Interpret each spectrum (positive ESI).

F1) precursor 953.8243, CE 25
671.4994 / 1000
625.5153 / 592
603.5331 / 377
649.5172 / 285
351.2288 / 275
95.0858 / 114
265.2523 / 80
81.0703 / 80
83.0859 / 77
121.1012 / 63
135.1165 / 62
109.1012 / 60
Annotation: Best ion formula, uncertain: C60H109N2O6+. This ion alone may not settle the call. Estimated probability 0.80. The spectrum may be mixed. Eluted at 1024 s.
Annotated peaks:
  81.0703 C6H9+
  83.0859 C6H11+
  95.0858 C7H11+
  109.1012 C8H13+
  121.1012 C9H13+
  135.1165 C10H15+
  265.2523 C18H33O+
  351.2288 C19H31N2O4+
  603.5331 C39H71O4+
  625.5153 C36H69N2O6+
  649.5172 C38H69N2O6+
  671.4994 C40H67N2O6+

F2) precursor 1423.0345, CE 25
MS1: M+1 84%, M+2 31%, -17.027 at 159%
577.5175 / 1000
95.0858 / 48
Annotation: Composition C77H150NO17P2+; not identified further. Much of the strong signal is not assigned to this ion. Eluted at 1025 s.

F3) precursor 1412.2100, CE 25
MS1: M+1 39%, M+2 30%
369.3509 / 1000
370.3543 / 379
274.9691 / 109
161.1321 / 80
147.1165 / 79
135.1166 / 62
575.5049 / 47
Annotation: By mass alone: 161.1321 C12H17+, 147.1165 C11H15+, 135.1166 C10H15+. No formula scored well. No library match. Eluted at 1025 s.

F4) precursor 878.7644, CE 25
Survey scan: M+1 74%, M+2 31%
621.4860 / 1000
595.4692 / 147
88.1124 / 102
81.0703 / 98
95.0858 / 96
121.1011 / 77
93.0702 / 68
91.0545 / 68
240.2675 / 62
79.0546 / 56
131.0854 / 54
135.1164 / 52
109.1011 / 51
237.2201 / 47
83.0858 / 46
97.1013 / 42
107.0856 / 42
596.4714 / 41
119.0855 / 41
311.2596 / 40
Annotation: By mass alone: 135.1164 C10H15+, 131.0854 C10H11+, 121.1011 C9H13+, 109.1011 C8H13+, 95.0858 C7H11+, 93.0702 C7H9+, 91.0545 C7H7+, 88.1124 C5H14N+, 81.0703 C6H9+, 79.0546 C6H7+. No formula scored well. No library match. Eluted at 1025 s.

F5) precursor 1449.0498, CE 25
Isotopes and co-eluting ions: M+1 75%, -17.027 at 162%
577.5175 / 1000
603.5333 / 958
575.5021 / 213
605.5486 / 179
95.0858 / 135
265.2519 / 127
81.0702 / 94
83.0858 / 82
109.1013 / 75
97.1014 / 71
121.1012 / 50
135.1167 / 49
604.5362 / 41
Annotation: Composition C79H152NO17P2+; not identified further. Much of the strong signal is not assigned to this ion. Eluted at 1025 s.

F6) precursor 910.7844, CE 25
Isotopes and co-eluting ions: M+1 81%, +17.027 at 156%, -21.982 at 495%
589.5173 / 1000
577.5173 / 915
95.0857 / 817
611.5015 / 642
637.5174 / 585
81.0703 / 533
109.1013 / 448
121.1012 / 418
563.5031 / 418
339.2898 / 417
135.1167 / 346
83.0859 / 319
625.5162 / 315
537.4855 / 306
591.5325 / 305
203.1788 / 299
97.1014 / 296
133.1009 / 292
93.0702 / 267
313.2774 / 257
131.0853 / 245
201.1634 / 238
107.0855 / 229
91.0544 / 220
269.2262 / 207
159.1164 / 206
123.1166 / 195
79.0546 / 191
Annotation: Composition C58H104NO6+; not identified further. Likely class: Glycerolipids. Estimated probability 1.00. Eluted at 1026 s.
Annotated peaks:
  79.0546 C6H7+
  81.0703 C6H9+
  83.0859 C6H11+
  91.0544 C7H7+
  93.0702 C7H9+
  95.0857 C7H11+
  97.1014 C7H13+
  107.0855 C8H11+
  109.1013 C8H13+
  121.1012 C9H13+
  123.1166 C9H15+
  131.0853 C10H11+
  133.1009 C10H13+
  135.1167 C10H15+
  159.1164 C12H15+
  201.1634 C15H21+
  203.1788 C15H23+
  269.2262 C20H29+
  313.2774 C22H35N+•
  339.2898 C21H39O3+
  563.5031 C36H67O4+
  637.5174 C42H69O4+

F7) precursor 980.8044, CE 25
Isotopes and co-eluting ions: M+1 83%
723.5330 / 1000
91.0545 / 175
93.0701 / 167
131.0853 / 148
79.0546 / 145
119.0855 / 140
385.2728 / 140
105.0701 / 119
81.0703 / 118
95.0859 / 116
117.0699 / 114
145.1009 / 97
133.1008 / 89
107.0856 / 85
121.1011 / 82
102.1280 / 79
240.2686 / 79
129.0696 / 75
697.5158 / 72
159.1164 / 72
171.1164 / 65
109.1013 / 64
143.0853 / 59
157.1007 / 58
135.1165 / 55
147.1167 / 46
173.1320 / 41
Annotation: Best ion formula, uncertain: C65H106NO5+. This ion alone may not settle the call. Estimated probability 0.90. Eluted at 1026 s.
Annotated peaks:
  79.0546 C6H7+
  81.0703 C6H9+
  91.0545 C7H7+
  93.0701 C7H9+
  95.0859 C7H11+
  102.1280 C6H16N+
  105.0701 C8H9+
  107.0856 C8H11+
  109.1013 C8H13+
  117.0699 C9H9+
  119.0855 C9H11+
  121.1011 C9H13+
  129.0696 C10H9+
  131.0853 C10H11+
  133.1008 C10H13+
  135.1165 C10H15+
  143.0853 C11H11+
  145.1009 C11H13+
  147.1167 C11H15+
  157.1007 C12H13+
  159.1164 C12H15+
  171.1164 C13H15+
  173.1320 C13H17+
  240.2686 C16H34N+
  385.2728 C25H37O3+
  723.5330 C49H71O4+

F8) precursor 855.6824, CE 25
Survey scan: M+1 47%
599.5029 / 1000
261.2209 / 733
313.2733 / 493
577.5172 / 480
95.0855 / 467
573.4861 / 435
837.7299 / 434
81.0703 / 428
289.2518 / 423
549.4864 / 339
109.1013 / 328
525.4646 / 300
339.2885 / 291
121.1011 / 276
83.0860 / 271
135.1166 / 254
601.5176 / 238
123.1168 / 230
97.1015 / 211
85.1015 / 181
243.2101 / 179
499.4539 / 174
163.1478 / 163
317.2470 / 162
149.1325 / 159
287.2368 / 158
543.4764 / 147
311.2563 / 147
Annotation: Best ion formula, uncertain: C52H96KO6+. Eluted at 1026 s.
Annotated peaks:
  81.0703 C6H9+
  83.0860 C6H11+
  85.1015 C6H13+
  95.0855 C7H11+
  97.1015 C7H13+
  109.1013 C8H13+
  121.1011 C9H13+
  123.1168 C9H15+
  135.1166 C10H15+
  149.1325 C11H17+
  163.1478 C12H19+
  243.2101 C18H27+
  261.2209 C18H29O+
  287.2368 C20H31O+
  289.2518 C20H33O+
  313.2733 C19H37O3+
  317.2470 C21H33O2+
  339.2885 C21H39O3+
  543.4764 C36H63O3+
  549.4864 C35H65O4+
  573.4861 C37H65O4+
  599.5029 C39H67O4+
  601.5176 C39H69O4+

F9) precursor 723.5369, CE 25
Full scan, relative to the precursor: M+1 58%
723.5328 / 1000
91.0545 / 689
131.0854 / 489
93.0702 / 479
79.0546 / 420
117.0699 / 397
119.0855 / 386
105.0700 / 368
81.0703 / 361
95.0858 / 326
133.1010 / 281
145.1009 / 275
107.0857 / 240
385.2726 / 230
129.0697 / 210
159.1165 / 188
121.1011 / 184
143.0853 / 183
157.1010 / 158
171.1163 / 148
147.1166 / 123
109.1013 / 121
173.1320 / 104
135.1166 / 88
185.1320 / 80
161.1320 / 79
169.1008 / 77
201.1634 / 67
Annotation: By mass alone: 171.1163 C13H15+, 169.1008 C13H13+, 159.1165 C12H15+, 157.1010 C12H13+, 147.1166 C11H15+, 145.1009 C11H13+, 143.0853 C11H11+, 135.1166 C10H15+, 133.1010 C10H13+, 131.0854 C10H11+, 129.0697 C10H9+, 121.1011 C9H13+, 119.0855 C9H11+, 117.0699 C9H9+, 109.1013 C8H13+, 107.0857 C8H11+, 105.0700 C8H9+, 95.0858 C7H11+, 93.0702 C7H9+, 91.0545 C7H7+, 81.0703 C6H9+, 79.0546 C6H7+. Possible markers: 91.0545 (benzyl or tropylium). Tentative formulas, best first: C42H75O9+, score 0.41. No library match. Eluted at 1026 s.

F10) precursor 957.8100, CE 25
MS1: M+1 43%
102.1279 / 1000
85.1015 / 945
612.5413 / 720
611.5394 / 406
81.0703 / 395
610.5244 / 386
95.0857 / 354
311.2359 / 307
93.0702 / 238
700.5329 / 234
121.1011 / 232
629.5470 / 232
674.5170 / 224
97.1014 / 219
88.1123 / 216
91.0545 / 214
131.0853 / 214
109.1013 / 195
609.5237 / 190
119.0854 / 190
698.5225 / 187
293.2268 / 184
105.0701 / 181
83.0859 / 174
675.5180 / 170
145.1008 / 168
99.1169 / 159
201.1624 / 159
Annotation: C60H109O8+; most likely C60H108O8 as [M+H]+. No structure assigned. Estimated probability 0.88. Eluted at 1027 s.
Structure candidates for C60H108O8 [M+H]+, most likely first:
  Anhydrosorbitol trioleate, CCCCCCCCC=CCCCCCCCC(=O)OCC(OC(=O)CCCCCCCC=CCCCCCCCC)C1OCC(O)C1OC(=O)CCCCCCCC=CCCCCCCCC 0.46
  CCCCCCCCC=CCCCCCCCC(=O)OCC(O)C1OCC(OC(=O)CCCCCCCC=CCCCCCCCC)C1OC(=O)CCCCCCCC=CCCCCCCCC 0.11
  CCCCCCCCC=CCCCCCCCC(=O)OC(CO)C1OCC(OC(=O)CCCCCCCC=CCCCCCCCC)C1OC(=O)CCCCCCCC=CCCCCCCCC 0.11
  something else 0.32
Annotated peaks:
  81.0703 C6H9+
  83.0859 C6H11+
  85.1015 C6H13+
  91.0545 C7H7+
  93.0702 C7H9+
  95.0857 C7H11+
  97.1014 C7H13+
  99.1169 C7H15+
  105.0701 C8H9+
  109.1013 C8H13+
  119.0854 C9H11+
  121.1011 C9H13+
  131.0853 C10H11+
  145.1008 C11H13+
  293.2268 C22H29+
  609.5237 C41H69O3+
  611.5394 C41H71O3+
  675.5180 C41H71O7+

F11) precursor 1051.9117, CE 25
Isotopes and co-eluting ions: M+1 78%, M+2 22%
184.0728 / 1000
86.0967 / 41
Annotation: C63H124N2O7P+; most likely C63H120NO7P as [M+NH4]+. No structure assigned. Estimated probability 0.72. Eluted at 1028 s.
Structure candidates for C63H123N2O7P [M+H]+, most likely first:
  CCCCCCCCC=CCCCCCCCCCCCCCC(=O)OC(C=CCCCCCCCCCCCCC)C(COP(=O)([O-])OCC[N+](C)(C)C)NC(=O)CCCCCCCCCCCCCCC 0.06
  CCCCCCCCC=CCCCCCCCCCCCC(=O)OC(C=CCCCCCCCCCCCCC)C(COP(=O)([O-])OCC[N+](C)(C)C)NC(=O)CCCCCCCCCCCCCCCCC 0.04
  something else 0.90
Annotated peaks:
  86.0967 C5H12N+
  184.0728 C5H15NO4P+

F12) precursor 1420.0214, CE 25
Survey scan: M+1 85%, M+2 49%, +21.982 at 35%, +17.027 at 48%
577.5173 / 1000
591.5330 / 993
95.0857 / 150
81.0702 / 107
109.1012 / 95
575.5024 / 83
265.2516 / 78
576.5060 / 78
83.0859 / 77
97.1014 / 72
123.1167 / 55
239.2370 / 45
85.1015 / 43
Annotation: By mass alone: 123.1167 C9H15+, 109.1012 C8H13+, 97.1014 C7H13+, 95.0857 C7H11+, 83.0859 C6H11+, 81.0702 C6H9+. No formula scored well. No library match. Eluted at 1029 s.

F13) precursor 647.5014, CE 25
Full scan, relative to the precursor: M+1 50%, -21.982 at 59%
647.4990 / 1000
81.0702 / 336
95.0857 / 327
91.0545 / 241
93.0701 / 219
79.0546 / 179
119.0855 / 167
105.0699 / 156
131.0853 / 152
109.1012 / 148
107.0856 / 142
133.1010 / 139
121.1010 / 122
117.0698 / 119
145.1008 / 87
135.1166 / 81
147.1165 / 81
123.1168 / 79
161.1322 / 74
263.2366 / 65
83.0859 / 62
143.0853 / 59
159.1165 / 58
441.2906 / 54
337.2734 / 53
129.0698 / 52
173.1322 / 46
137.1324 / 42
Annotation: By mass alone: 173.1322 C13H17+, 161.1322 C12H17+, 159.1165 C12H15+, 147.1165 C11H15+, 145.1008 C11H13+, 143.0853 C11H11+, 137.1324 C10H17+, 135.1166 C10H15+, 133.1010 C10H13+, 131.0853 C10H11+, 129.0698 C10H9+, 123.1168 C9H15+, 121.1010 C9H13+, 119.0855 C9H11+, 117.0698 C9H9+, 109.1012 C8H13+, 107.0856 C8H11+, 105.0699 C8H9+, 95.0857 C7H11+, 93.0701 C7H9+, 91.0545 C7H7+, 83.0859 C6H11+, 81.0702 C6H9+, 79.0546 C6H7+. Possible markers: 91.0545 (benzyl or tropylium). No formula scored well. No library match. Eluted at 1029 s.

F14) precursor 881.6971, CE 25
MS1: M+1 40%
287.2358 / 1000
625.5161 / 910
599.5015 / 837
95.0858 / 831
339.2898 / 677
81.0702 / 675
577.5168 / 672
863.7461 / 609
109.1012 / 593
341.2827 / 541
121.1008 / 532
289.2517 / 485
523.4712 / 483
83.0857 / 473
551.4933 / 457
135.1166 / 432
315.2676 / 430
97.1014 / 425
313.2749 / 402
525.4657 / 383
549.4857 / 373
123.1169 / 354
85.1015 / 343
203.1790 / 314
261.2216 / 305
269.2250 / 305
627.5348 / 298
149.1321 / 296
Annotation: Composition C54H98KO6+; not identified further. Likely class: Glycerolipids. This ion alone may not settle the call. Estimated probability 0.97. Eluted at 1029 s.
Annotated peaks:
  81.0702 C6H9+
  83.0857 C6H11+
  85.1015 C6H13+
  95.0858 C7H11+
  97.1014 C7H13+
  109.1012 C8H13+
  121.1008 C9H13+
  123.1169 C9H15+
  135.1166 C10H15+
  149.1321 C11H17+
  203.1790 C15H23+
  261.2216 C18H29O+
  289.2517 C20H33O+
  313.2749 C19H37O3+
  315.2676 C22H35O+
  339.2898 C21H39O3+
  523.4712 C33H63O4+
  525.4657 C36H61O2+
  625.5161 C36H74KO5+
  627.5348 C41H71O4+

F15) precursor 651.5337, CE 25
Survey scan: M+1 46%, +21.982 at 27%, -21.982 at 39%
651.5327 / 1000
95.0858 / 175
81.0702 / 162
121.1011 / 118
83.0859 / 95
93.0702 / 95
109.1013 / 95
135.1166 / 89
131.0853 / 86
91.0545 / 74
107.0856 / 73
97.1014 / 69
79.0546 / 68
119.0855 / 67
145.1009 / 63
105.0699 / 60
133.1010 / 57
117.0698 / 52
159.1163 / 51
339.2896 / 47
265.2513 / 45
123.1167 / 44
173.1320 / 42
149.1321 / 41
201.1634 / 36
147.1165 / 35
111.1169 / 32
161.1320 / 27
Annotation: C43H71O4+; most likely C43H72O5 as [M+H-H2O]+. No structure assigned. Likely class: Glycerolipids. Estimated probability 0.88. Eluted at 1029 s.
Annotated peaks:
  79.0546 C6H7+
  81.0702 C6H9+
  83.0859 C6H11+
  91.0545 C7H7+
  93.0702 C7H9+
  95.0858 C7H11+
  97.1014 C7H13+
  105.0699 C8H9+
  107.0856 C8H11+
  109.1013 C8H13+
  111.1169 C8H15+
  117.0698 C9H9+
  119.0855 C9H11+
  121.1011 C9H13+
  123.1167 C9H15+
  131.0853 C10H11+
  133.1010 C10H13+
  135.1166 C10H15+
  145.1009 C11H13+
  147.1165 C11H15+
  149.1321 C11H17+
  159.1163 C12H15+
  161.1320 C12H17+
  173.1320 C13H17+
  201.1634 C15H21+
  339.2896 C21H39O3+
  651.5327 C43H71O4+ precursor

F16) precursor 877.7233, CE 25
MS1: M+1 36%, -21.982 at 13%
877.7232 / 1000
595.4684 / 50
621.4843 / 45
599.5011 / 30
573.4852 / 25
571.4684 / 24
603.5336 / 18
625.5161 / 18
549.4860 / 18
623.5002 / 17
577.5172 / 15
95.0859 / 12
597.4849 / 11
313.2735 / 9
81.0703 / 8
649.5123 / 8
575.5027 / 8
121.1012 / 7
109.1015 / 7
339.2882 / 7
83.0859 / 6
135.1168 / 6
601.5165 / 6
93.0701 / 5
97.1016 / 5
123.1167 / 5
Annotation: Best ion formula, uncertain: C55H98NaO6+. Eluted at 1030 s.
Annotated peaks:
  81.0703 C6H9+
  83.0859 C6H11+
  93.0701 C7H9+
  95.0859 C7H11+
  97.1016 C7H13+
  109.1015 C8H13+
  121.1012 C9H13+
  123.1167 C9H15+
  135.1168 C10H15+
  313.2735 C19H37O3+
  339.2882 C19H40NaO3+
  549.4860 C33H66NaO4+
  571.4684 C35H64NaO4+
  573.4852 C35H66NaO4+
  577.5172 C35H70NaO4+
  595.4684 C37H64NaO4+
  597.4849 C37H66NaO4+
  599.5011 C37H68NaO4+
  601.5165 C37H70NaO4+
  621.4843 C39H66NaO4+
  623.5002 C39H68NaO4+
  625.5161 C39H70NaO4+
  877.7232 C55H98NaO6+ precursor

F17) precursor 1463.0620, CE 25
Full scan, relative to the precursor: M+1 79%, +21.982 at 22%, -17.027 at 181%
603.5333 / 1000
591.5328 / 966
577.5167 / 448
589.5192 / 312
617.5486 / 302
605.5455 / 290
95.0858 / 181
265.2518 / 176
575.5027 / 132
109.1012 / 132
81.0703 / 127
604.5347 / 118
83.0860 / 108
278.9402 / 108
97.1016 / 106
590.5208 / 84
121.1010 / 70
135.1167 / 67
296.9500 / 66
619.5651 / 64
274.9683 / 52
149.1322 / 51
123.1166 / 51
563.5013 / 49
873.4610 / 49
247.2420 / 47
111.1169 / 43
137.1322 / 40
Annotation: By mass alone: 149.1322 C11H17+, 135.1167 C10H15+, 123.1166 C9H15+, 121.1010 C9H13+, 109.1012 C8H13+, 97.1016 C7H13+, 95.0858 C7H11+, 83.0860 C6H11+, 81.0703 C6H9+. No formula scored well. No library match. Eluted at 1030 s.

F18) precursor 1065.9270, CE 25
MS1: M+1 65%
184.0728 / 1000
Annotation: Tentatively CCCCCCCCC=CCCCCCCCCCCCCCC(=O)NC(COP(=O)(O)OCC[N+](C)(C)C)C(C=CCCCCCCCCCCCC)OC(=O)CCCCCCCCCCCCCCCCC or a related isomer (C64H125N2O7P, [M+H]+). Estimated probability 0.51. Eluted at 1031 s.
Annotated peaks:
  184.0728 C5H15NO4P+

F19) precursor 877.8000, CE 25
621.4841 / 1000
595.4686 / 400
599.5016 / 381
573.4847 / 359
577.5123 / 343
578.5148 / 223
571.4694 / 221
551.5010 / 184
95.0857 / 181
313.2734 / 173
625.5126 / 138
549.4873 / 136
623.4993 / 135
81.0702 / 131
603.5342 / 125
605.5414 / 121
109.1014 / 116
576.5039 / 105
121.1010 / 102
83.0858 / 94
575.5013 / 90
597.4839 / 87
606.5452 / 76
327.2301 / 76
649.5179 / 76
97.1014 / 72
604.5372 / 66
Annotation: By mass alone: 121.1010 C9H13+, 109.1014 C8H13+, 97.1014 C7H13+, 95.0857 C7H11+, 83.0858 C6H11+, 81.0702 C6H9+. No formula scored well. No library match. The spectrum may be mixed. Eluted at 1032 s.

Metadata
Sample origin: Homo sapiens
Instrument: ABI Sciex 6600 TripleTOF
Strain: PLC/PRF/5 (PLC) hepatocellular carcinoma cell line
Genotype: wild type
Material: Cultured cells
Run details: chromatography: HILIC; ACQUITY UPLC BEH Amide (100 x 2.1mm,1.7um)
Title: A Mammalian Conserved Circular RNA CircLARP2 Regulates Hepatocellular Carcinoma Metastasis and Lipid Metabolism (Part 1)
